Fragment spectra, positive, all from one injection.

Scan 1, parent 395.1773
377.164;100.0% (C26H21N2O+ (H2O lost)), 363.164;17.2%, 351.192;10.7%, 349.177;19.1%, 345.057;8.3%, 333.155;37.9%, 327.880;6.5%, 319.138;7.7%, 312.785;8.4%, 295.810;7.7%, 292.815;10.8%, 266.059;10.4%, 233.062;11.8% (C16H9O2+ (C10H14N2 lost)), 200.084;12.0%, 190.910;12.6%, 172.071;11.2%, 157.045;6.9%, 142.060;8.2%, 129.040;6.8%, 84.966;7.4%, 80.949;9.1%, 58.062;12.8%
Ion formula probably C26H23N2O2+. RT = 7.0 min

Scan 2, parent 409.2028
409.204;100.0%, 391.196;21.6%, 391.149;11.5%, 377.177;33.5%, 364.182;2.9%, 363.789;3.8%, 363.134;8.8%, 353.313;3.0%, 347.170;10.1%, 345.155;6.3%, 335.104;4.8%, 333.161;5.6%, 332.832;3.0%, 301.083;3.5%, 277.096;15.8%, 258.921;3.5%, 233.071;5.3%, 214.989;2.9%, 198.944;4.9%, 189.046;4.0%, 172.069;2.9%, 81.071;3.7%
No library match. No confident formula. Precursor loses CH4O to 377.177. RT = 7.0 min

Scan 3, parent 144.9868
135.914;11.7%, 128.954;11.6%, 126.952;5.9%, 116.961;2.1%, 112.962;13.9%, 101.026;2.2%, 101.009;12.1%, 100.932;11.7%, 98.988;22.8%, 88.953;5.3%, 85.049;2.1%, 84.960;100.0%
Likely inorganic or metal-containing ion. RT = 7.0 min

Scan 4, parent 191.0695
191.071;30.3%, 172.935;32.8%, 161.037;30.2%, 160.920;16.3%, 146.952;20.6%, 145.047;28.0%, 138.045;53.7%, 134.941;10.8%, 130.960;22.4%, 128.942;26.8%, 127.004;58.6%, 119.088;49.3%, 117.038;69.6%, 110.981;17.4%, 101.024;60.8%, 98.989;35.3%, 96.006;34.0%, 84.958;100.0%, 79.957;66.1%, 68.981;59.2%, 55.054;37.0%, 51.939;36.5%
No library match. No confident formula. RT = 7.0 min

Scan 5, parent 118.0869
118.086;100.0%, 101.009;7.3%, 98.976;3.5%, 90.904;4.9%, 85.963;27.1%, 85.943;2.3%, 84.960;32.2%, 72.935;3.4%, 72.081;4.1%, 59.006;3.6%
Ion formula probably C5H12NO2+. RT = 7.0 min

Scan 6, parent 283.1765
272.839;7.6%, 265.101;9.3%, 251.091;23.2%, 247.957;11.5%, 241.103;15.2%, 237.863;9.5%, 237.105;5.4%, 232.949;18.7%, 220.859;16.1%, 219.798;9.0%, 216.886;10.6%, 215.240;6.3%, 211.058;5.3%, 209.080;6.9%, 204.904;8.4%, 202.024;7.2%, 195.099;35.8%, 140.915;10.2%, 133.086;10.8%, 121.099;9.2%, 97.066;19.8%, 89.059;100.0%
Tentatively Hexaethylene glycol, OCCOCCOCCOCCOCCOCCO (C12H26O7, [M+H]+). RT = 7.3 min

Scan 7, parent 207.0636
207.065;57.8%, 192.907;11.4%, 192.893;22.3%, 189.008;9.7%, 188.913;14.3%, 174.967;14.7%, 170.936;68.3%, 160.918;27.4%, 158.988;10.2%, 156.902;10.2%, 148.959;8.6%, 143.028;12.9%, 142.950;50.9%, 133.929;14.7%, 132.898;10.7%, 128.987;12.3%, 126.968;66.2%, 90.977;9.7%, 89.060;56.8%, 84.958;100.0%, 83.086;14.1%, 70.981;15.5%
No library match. No confident formula. RT = 7.3 min

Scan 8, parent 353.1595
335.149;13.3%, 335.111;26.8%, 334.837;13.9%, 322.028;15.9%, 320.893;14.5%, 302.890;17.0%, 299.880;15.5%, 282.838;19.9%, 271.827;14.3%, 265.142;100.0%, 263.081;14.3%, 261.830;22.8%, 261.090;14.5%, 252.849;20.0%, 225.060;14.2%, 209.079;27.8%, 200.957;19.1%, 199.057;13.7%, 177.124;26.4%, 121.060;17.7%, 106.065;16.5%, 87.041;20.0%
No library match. No confident formula. Precursor loses H2O to 335.149, C6H8O6 to 177.124. RT = 7.4 min

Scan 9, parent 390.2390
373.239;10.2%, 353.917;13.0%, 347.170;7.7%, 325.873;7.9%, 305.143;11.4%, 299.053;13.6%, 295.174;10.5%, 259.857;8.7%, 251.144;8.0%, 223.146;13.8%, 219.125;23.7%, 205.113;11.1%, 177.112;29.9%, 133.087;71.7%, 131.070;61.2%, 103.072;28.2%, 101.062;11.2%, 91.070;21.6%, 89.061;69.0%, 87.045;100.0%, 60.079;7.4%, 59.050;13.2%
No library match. No confident formula. RT = 7.5 min

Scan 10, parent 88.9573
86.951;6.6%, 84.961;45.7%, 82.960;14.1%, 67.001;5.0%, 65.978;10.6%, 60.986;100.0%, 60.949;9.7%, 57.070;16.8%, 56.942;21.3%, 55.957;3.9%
Likely inorganic or metal-containing ion. RT = 7.6 min

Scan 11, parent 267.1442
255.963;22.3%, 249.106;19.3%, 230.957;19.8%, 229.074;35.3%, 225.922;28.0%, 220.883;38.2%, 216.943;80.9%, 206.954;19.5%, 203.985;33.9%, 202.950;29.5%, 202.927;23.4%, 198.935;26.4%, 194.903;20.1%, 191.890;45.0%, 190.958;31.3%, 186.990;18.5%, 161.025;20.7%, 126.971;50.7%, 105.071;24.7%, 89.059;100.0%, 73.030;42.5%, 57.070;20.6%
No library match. No confident formula. RT = 7.6 min

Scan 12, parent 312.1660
280.910;5.8%, 270.879;6.6%, 263.010;5.5%, 257.953;5.1%, 253.104;4.3%, 250.912;4.2%, 244.933;4.0%, 244.894;5.3%, 239.870;4.5%, 239.148;11.6% (C10H23O6+ (C2H3NO2 lost)), 238.113;4.3%, 213.881;5.3%, 210.993;5.2%, 203.916;5.5%, 177.116;7.5%, 151.097;11.1% (C6H15O4+ (C6H11NO4 lost)), 151.070;6.1%, 147.030;4.5% (C5H7O5+ (C7H19NO3 lost)), 133.087;36.1% (C6H13O3+ (C6H13NO5 lost)), 109.027;4.9%, 89.058;32.0%, 73.029;100.0% (C3H5O2+)
Composition C12H26NO8+; not identified further. Likely class: Carboxylic acids and derivatives. A better scan would help confirm this. RT = 7.6 min.
Chance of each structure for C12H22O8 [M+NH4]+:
  O=COCCOCCOCCOCCOCCOC=O (in silico), p=0.16
  other, p=0.84

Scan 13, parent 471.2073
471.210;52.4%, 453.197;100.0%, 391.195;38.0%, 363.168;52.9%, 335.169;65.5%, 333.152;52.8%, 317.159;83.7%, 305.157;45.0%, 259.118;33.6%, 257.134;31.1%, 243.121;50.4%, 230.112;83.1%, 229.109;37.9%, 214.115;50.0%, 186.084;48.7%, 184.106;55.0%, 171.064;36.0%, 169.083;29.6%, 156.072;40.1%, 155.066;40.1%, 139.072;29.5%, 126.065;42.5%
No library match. No confident formula. Precursor loses H2O to 453.197. RT = 7.6 min

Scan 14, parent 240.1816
208.973;3.6%, 194.926;3.1%, 194.098;6.4%, 193.968;2.2%, 193.938;7.9%, 191.931;10.2%, 148.959;3.6%, 147.099;4.9%, 103.076;100.0% (C5H11O2+ (*CCOCCOC)), 59.050;89.7% (C3H7O+ (C7H19NO4 lost))
Likely Tetraglyme, COCCOCCOCCOCCOC (C10H22O5, [M+NH4]+). Likely class: Organooxygen compounds. A better scan would help confirm this. RT = 7.7 min.
Chance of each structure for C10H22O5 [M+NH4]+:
  Tetraglyme, COCCOCCOCCOCCOC, p=0.89
  other, p=0.11

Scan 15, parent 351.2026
305.127;7.8%, 300.896;3.2%, 249.117;2.4%, 237.112;4.3% (C13H17O4+ (C3H14O4 lost)), 199.079;3.4%, 187.121;3.4%, 145.020;2.2%, 141.052;2.2%, 131.072;3.8%, 113.061;3.5%, 95.049;3.3%, 89.059;11.2% (C4H9O2+), 87.045;100.0% (C4H7O2+), 73.064;4.6% (C4H9O+), 73.027;7.2%, 69.033;5.8% (C4H5O+), 59.049;10.1% (C3H7O+)
C16H31O8+; most likely C16H30O8 as [M+H]+. No structure assigned. RT = 7.7 min

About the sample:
Organism or sample type: Mus musculus
MS platform: 6545 Q-TOF LC/MS
Material: bronchoalveolar lavage fluid
Extract: chloroform-methanol-water (1:3:1)
Health: ARDS model
Latitude and longitude as deposited: 40.00 N, 83.02 W
Treatment: LPS ARDS plus IL10 engineered EVs
Title: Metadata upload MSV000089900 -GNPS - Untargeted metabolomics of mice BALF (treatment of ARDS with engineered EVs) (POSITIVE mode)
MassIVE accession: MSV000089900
